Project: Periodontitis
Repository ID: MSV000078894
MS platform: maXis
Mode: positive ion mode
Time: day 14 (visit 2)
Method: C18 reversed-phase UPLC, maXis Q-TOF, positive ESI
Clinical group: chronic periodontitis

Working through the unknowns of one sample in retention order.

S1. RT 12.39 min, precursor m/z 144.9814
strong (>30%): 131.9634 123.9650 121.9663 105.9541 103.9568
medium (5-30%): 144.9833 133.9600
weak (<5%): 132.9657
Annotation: Likely inorganic or metal-containing ion. (p = 0.80)

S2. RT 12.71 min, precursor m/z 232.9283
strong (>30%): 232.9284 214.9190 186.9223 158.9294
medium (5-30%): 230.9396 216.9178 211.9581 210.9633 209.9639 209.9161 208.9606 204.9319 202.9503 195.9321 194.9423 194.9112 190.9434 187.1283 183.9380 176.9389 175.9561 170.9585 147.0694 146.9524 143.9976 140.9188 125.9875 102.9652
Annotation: Likely inorganic or metal-containing ion. This scan alone may not settle the call. (p = 0.78)

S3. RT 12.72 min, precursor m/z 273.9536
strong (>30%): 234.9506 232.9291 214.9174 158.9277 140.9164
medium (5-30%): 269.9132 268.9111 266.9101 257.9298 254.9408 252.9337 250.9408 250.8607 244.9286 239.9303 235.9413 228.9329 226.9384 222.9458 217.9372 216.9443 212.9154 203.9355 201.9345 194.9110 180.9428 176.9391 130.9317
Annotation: Likely inorganic or metal-containing ion. This scan alone may not settle the call. (p = 0.77)

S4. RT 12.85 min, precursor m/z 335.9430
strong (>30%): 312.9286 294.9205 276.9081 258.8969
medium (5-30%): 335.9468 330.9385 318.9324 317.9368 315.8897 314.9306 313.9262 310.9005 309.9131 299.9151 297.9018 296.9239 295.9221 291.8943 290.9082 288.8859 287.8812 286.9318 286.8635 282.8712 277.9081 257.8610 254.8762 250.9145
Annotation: Likely inorganic or metal-containing ion. (p = 0.80)

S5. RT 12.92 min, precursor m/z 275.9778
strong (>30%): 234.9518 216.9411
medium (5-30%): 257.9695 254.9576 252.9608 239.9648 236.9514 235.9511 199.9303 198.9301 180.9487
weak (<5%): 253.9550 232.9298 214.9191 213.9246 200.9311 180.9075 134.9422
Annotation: Likely inorganic or metal-containing ion. (p = 0.80)

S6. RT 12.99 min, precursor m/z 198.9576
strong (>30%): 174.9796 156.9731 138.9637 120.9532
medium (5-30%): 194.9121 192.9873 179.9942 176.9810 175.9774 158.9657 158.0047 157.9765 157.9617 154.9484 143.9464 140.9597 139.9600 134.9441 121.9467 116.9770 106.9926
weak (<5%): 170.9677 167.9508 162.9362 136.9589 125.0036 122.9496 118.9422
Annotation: Likely inorganic or metal-containing ion. (p = 0.80)

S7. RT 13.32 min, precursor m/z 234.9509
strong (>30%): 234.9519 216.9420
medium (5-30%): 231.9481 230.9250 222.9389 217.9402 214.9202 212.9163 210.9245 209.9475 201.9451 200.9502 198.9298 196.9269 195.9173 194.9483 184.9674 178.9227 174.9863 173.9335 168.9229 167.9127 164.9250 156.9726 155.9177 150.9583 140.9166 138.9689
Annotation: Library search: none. Formula: undetermined. Mass differences fit H2O to 216.9420, 2 H2O to 198.9298.

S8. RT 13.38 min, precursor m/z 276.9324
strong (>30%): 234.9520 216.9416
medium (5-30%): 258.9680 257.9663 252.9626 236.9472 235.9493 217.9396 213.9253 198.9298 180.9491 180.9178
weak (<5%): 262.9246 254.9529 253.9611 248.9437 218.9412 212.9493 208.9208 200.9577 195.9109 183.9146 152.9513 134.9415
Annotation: Likely inorganic or metal-containing ion. (p = 0.80)

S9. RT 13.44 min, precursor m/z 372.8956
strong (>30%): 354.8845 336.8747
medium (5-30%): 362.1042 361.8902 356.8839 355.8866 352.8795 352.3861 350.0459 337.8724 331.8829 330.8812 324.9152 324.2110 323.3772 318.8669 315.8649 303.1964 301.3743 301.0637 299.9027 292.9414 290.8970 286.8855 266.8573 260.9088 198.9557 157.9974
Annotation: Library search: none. Formula: undetermined. Mass differences fit H2O to 354.8845, 2 H2O to 336.8747, 3 H2O to 318.8669.

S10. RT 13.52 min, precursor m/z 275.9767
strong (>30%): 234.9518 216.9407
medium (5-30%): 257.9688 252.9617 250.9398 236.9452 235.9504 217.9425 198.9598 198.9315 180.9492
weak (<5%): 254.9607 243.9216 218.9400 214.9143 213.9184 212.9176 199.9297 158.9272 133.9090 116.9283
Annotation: Likely inorganic or metal-containing ion. (p = 0.80)
